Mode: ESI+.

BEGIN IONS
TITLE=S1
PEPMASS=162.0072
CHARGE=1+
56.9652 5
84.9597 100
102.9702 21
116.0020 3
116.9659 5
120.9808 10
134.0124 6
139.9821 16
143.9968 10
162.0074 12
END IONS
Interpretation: Reads as metal adduct ion. (p = 0.64). Retention time: 2.4 min.

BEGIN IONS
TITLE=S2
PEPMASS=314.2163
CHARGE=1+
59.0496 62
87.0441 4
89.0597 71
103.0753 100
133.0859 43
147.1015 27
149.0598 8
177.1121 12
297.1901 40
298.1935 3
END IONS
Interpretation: [M+NH4]+ of C13H28O7, probably hexaethylene glycol monomethyl ether, COCCOCCOCCOCCOCCOCCO. (p = 0.78). Retention time: 2.4 min.
Chance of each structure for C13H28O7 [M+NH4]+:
- hexaethylene glycol monomethyl ether, COCCOCCOCCOCCOCCOCCO 78%
- not listed 22%
Annotated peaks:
- 297.1901 C13H29O7+ loss of NH3
- 149.0598 C9H9O2+ loss of C4H23NO5
- 147.1015 C7H15O3+ (piece *CCOCCOCCOC)
- 103.0753 C5H11O2+ (piece *CCOCCOC)
- 89.0597 C4H9O2+
- 87.0441 C4H7O2+
- 59.0496 C3H7O+

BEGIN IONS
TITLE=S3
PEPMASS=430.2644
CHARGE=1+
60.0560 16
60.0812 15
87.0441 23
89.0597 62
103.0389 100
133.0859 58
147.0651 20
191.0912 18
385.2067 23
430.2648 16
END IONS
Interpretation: Tentatively CCOC(=O)COCCOCCOCCOCCOCCOCCOCCO (C18H36O10, [M+NH4]+). Likely class: Carboxylic acids and derivatives. (p = 0.66). Retention time: 2.5 min.
Chance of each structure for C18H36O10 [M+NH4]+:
- CCOC(=O)COCCOCCOCCOCCOCCOCCOCCO 66%
- COC(=O)CCOCCOCCOCCOCCOCCOCCOCCO 5%
- not listed 29%
Annotated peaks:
- 430.2648 C18H40NO10+ precursor
- 385.2067 C16H33O10+ loss of C2H7N
- 191.0912 C8H15O5+
- 147.0651 C6H11O4+
- 103.0389 C4H7O3+
- 89.0597 C4H9O2+
- 87.0441 C4H7O2+

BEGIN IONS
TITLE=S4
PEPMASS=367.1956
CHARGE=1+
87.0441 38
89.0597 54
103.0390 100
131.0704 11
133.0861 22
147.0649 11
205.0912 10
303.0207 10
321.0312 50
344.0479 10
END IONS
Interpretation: Ion C16H31O9+, likely [M+H]+ of C16H30O9; structure open. (p = 0.90). Retention time: 2.5 min.
Chance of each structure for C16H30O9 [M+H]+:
- O=C1COCCOCCOCCOCCOCCOCCOCCO1 (in silico) 17%
- not listed 83%
Annotated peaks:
- 147.0649 C6H11O4+
- 131.0704 C6H11O3+
- 103.0390 C4H7O3+
- 89.0597 C4H9O2+
- 87.0441 C4H7O2+

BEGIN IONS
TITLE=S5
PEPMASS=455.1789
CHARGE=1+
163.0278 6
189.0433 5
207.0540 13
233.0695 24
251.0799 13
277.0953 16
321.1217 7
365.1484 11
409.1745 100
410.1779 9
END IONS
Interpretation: Reads as metal adduct ion. (p = 0.56). Retention time: 2.5 min.

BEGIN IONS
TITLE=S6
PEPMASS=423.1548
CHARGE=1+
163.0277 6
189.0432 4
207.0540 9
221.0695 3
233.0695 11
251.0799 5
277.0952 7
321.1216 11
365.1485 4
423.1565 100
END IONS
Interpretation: Reads as metal adduct ion. (p = 0.51). Retention time: 2.5 min.

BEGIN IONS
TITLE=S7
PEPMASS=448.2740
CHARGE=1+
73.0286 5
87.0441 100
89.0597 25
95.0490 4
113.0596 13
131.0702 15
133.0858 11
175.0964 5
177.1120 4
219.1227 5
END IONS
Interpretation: Tentative composition C18H42NO11+. (p = 0.66). Retention time: 2.5 min.
Annotated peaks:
- 219.1227 C10H19O5+
- 175.0964 C8H15O4+
- 131.0702 C6H11O3+
- 113.0596 C6H9O2+
- 89.0597 C4H9O2+
- 87.0441 C4H7O2+
- 73.0286 C3H5O2+

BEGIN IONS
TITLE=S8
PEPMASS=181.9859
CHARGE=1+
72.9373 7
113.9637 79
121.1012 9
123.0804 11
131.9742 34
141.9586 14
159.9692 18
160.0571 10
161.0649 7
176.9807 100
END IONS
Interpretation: Reads as inorganic or metal-containing ion. (p = 0.80). Retention time: 2.5 min.

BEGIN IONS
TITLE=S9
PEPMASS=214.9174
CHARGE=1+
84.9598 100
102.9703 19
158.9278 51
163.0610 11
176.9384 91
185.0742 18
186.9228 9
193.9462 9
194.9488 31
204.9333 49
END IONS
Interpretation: Reads as inorganic or metal-containing ion. (p = 0.80). Retention time: 2.5 min.

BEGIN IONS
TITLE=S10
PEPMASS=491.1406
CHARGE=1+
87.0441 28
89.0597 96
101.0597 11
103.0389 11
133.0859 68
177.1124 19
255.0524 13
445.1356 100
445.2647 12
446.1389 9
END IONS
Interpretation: Candidate ion formulas, none certain: C21H23N4O10+ (86% of fragment height). Precursor loses CH2O2 to 445.1356. Fragments with one fitting formula: 103.0389 C4H7O3+, 101.0597 C5H9O2+, 89.0597 C4H9O2+, 87.0441 C4H7O2+. Often a marker: 89.0597 (polyethylene glycol unit); isomers are possible. Retention time: 2.5 min.

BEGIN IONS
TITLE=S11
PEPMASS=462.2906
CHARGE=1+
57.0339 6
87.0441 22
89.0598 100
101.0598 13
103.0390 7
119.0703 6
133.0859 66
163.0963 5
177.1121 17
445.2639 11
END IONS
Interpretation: Tentatively OCCOCCOCCOCCOCCOCCOCCOCCOCCOCO or a related isomer (C19H40O11, [M+NH4]+). (p = 0.51). Retention time: 2.5 min.
Chance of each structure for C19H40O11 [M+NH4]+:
- OCCOCCOCCOCCOCCOCCOCCOCCOCC(O)CO (in silico) 8%
- OCCOCCOCCOCCOCCOCCOCCOCCOCCOCO 3%
- not listed 89%
Annotated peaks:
- 445.2639 C19H41O11+ loss of NH3
- 177.1121 C8H17O4+
- 163.0963 C7H15O4+
- 119.0703 C5H11O3+
- 103.0390 C4H7O3+
- 101.0598 C5H9O2+
- 89.0598 C4H9O2+
- 87.0441 C4H7O2+
- 57.0339 C3H5O+

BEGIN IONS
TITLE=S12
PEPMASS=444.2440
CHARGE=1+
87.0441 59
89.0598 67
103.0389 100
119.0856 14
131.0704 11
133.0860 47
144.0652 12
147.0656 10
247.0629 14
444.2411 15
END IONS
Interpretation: Ion C18H38NO11+, likely [M+NH4]+ of C18H34O11; structure open. A better scan would help confirm this. (p = 0.77). Retention time: 2.5 min.
Annotated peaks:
- 444.2411 C18H38NO11+ precursor
- 147.0656 C6H11O4+
- 131.0704 C6H11O3+
- 119.0856 C9H11+
- 103.0389 C4H7O3+
- 89.0598 C4H9O2+
- 87.0441 C4H7O2+

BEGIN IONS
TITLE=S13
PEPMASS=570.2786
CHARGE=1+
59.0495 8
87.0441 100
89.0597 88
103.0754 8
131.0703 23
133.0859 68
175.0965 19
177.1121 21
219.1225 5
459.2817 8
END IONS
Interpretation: Fragments with one fitting formula: 131.0703 C6H11O3+, 103.0754 C5H11O2+, 89.0597 C4H9O2+, 87.0441 C4H7O2+, 59.0495 C3H7O+. Often a marker: 89.0597 (polyethylene glycol unit); isomers are possible. Retention time: 2.5 min.

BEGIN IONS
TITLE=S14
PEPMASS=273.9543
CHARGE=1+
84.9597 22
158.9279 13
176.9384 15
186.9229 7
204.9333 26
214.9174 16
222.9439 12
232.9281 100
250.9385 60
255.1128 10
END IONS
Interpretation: Reads as inorganic or metal-containing ion. (p = 0.80). Retention time: 2.5 min.

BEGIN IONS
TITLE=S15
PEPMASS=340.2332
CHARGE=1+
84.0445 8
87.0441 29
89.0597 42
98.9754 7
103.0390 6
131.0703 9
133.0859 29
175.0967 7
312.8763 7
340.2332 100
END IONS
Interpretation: Candidate ion formulas, none certain: C15H34NO7+ (74% of fragment height). Fragments with one fitting formula: 131.0703 C6H11O3+, 103.0390 C4H7O3+, 89.0597 C4H9O2+, 87.0441 C4H7O2+, 84.0445 C4H6NO+. Often a marker: 89.0597 (polyethylene glycol unit), 84.0445 (glutamate or glutamine fragment); isomers are possible. Retention time: 2.5 min.

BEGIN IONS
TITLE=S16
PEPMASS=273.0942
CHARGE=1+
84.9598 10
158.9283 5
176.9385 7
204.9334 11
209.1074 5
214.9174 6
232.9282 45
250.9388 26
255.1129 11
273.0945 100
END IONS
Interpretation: Reads as inorganic or metal-containing ion. (p = 0.80). Retention time: 2.6 min.

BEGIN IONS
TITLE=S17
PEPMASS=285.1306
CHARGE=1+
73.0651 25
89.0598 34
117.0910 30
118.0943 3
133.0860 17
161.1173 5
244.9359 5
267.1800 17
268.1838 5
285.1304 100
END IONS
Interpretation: Ion C12H22NaO6+, likely [M+Na]+ of C12H22O6; structure open. This ion alone may not settle the call. (p = 0.85). Retention time: 2.6 min.
Annotated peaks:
- 285.1304 C12H22NaO6+ precursor
- 161.1173 C8H17O3+ loss of C4H5NaO3
- 117.0910 C6H13O2+ loss of C6H9NaO4
- 89.0598 C4H9O2+ loss of C8H13NaO4
- 73.0651 C4H9O+

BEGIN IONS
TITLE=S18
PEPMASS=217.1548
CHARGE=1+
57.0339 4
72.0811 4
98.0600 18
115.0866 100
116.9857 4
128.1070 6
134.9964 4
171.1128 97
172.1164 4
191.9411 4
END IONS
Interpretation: Ion C10H21N2O3+, likely [M+H]+ of C10H20N2O3; structure open. Likely class: Carboxylic acids and derivatives. (p = 0.87). Retention time: 2.6 min.
Annotated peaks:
- 171.1128 C8H15N2O2+ loss of C2H6O
- 128.1070 C7H14NO+ loss of C3H7NO2
- 115.0866 C5H11N2O+ loss of C5H10O2
- 98.0600 C5H8NO+ loss of C5H13NO2
- 57.0339 C3H5O+ loss of C7H16N2O2

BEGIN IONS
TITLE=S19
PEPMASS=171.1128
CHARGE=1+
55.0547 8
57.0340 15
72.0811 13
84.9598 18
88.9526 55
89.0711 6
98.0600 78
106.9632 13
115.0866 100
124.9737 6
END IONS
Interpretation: Ion C8H15N2O2+, likely [M+H]+ of C8H14N2O2; structure open. (p = 0.79). Retention time: 2.6 min.
Annotated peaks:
- 115.0866 C5H11N2O+ loss of C3H4O
- 98.0600 C5H8NO+ loss of C3H7NO
- 89.0711 C3H9N2O+ loss of C5H6O
- 72.0811 C4H10N+ loss of C4H5NO2
- 57.0340 C3H5O+ loss of C5H10N2O
- 55.0547 C4H7+ loss of C4H8N2O2

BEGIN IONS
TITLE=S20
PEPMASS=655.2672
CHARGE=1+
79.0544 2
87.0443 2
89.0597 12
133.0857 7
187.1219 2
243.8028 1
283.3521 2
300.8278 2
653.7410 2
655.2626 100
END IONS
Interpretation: Fragments with one fitting formula: 89.0597 C4H9O2+, 87.0443 C4H7O2+, 79.0544 C6H7+. Often a marker: 89.0597 (polyethylene glycol unit); isomers are possible. Retention time: 2.6 min.

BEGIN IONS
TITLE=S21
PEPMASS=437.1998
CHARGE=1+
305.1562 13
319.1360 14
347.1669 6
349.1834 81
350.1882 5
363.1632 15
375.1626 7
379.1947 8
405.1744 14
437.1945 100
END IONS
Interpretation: Candidate ion formulas, none certain: C23H33O6S+ (85% of fragment height). Precursor loses CH4O to 405.1744. Retention time: 2.6 min.

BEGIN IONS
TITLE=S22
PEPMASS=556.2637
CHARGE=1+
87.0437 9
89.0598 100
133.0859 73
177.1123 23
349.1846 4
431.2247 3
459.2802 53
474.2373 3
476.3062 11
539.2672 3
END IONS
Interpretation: Tentatively O=S(=O)(O)OCCOCCOCCOCCOCCOCCOCCOCCOCCOCCO (C20H42O14S, [M+NH4]+). Likely class: Organic sulfuric acids and derivatives. (p = 0.64). Retention time: 2.6 min.
Chance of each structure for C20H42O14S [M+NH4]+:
- O=S(=O)(O)OCCOCCOCCOCCOCCOCCOCCOCCOCCOCCO 64%
- not listed 36%
Annotated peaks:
- 459.2802 C20H43O11+ loss of H3NO3S
- 177.1123 C8H17O4+
- 89.0598 C4H9O2+
- 87.0437 C4H7O2+

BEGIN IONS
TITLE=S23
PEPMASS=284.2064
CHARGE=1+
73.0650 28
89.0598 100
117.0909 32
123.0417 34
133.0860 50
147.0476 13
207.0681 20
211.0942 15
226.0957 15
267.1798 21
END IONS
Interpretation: Tentative composition C12H30NO6+. (p = 0.60). Retention time: 2.6 min.
Chance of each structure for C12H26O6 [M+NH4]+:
- 3,6,9,12,15-Pentaoxaheptadecan-1-ol, CCOCCOCCOCCOCCOCCO 14%
- not listed 86%
Annotated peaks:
- 267.1798 C12H27O6+ loss of NH3
- 117.0909 C6H13O2+ loss of C6H17NO4
- 89.0598 C4H9O2+ loss of C8H21NO4
- 73.0650 C4H9O+

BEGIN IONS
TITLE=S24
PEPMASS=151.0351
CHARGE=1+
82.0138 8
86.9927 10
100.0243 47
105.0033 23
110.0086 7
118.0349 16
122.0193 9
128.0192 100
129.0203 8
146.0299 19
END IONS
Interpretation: Reads as magnesium adduct ion (MgC5H7N2O2+). A better scan would help confirm this. (p = 0.77). Retention time: 2.6 min.

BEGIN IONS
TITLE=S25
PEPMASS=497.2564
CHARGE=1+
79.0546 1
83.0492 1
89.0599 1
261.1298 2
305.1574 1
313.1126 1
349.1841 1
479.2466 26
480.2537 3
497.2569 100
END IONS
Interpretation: Tentatively OCCOCCOCCOCCOCCOOCCOCCOCCOCCOCCO or a related isomer (C20H42O12, [M+Na]+). This ion alone may not settle the call. (p = 0.51). Retention time: 2.6 min.
Annotated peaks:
- 497.2569 C20H42NaO12+ precursor
- 479.2466 C20H40NaO11+ loss of H2O
- 305.1574 C12H26NaO7+ loss of C8H16O5
- 89.0599 C4H9O2+
- 83.0492 C5H7O+

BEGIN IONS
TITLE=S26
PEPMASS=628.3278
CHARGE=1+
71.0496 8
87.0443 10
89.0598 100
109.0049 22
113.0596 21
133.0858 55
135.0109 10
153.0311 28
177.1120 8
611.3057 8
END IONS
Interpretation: Ion C27H46N7O10+, likely [M+H]+ of C27H45N7O10; structure open. A better scan would help confirm this. (p = 0.77). Retention time: 2.6 min.
Annotated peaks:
- 611.3057 C27H43N6O10+ loss of NH3
- 177.1120 C8H17O4+
- 113.0596 C6H9O2+
- 89.0598 C4H9O2+
- 87.0443 C4H7O2+
- 71.0496 C4H7O+

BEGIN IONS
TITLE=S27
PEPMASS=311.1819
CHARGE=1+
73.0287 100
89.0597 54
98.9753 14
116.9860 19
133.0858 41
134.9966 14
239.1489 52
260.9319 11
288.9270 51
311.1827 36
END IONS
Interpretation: Candidate ion formulas, none certain: C12H27N2O7+ (57% of fragment height). Fragments with one fitting formula: 89.0597 C4H9O2+, 73.0287 C3H5O2+. Often a marker: 89.0597 (polyethylene glycol unit); isomers are possible. Retention time: 2.6 min.

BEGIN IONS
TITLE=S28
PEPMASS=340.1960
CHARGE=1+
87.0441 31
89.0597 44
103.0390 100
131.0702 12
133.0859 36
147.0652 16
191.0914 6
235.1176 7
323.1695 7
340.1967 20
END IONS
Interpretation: Tentatively 1,4,7,10,13,16,19-heptaoxacyclohenicosan-2-one, O=C1COCCOCCOCCOCCOCCOCCO1 (C14H26O8, [M+NH4]+). (p = 0.64). Retention time: 2.6 min.
Chance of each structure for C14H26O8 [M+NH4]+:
- 1,4,7,10,13,16,19-heptaoxacyclohenicosan-2-one, O=C1COCCOCCOCCOCCOCCOCCO1 64%
- not listed 36%
Annotated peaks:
- 340.1967 C14H30NO8+ precursor
- 323.1695 C14H27O8+ loss of NH3
- 235.1176 C10H19O6+ loss of C4H11NO2
- 191.0914 C8H15O5+ loss of C6H15NO3
- 147.0652 C6H11O4+ loss of C8H19NO4
- 131.0702 C6H11O3+
- 103.0390 C4H7O3+
- 89.0597 C4H9O2+
- 87.0441 C4H7O2+

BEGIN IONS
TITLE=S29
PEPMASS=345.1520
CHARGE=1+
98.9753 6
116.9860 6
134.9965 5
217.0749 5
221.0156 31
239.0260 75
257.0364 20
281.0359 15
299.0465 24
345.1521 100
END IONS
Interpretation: Composition C14H26NaO8+; not identified further. This ion alone may not settle the call. Much of the strong signal is not assigned to this ion. Retention time: 2.6 min.

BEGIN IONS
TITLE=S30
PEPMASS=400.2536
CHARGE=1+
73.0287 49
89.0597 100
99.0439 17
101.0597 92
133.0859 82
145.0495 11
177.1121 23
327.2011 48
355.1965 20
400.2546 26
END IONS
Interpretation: Tentative composition C17H38NO9+. (p = 0.62). Retention time: 2.7 min.
Chance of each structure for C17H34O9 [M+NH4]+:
- CCOC(=O)CCOCCOCCOCCOCCOCCOCCO 46%
- not listed 54%
Annotated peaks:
- 400.2546 C17H38NO9+ precursor
- 355.1965 C15H31O9+ loss of C2H7N
- 327.2011 C14H31O8+ loss of C3H7NO
- 177.1121 C8H17O4+
- 145.0495 C6H9O4+
- 101.0597 C5H9O2+
- 99.0439 C5H7O2+
- 89.0597 C4H9O2+
- 73.0287 C3H5O2+

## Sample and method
Organism or sample type: Homo sapiens
Mass spectrometer: Q Exactive
Study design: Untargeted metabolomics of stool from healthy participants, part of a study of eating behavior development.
Extract: ethanol-water (9:1)
Method: C18 RP-UHPLC, Q Exactive, positive mode
Material: stool
Clinical group: healthy
Dataset: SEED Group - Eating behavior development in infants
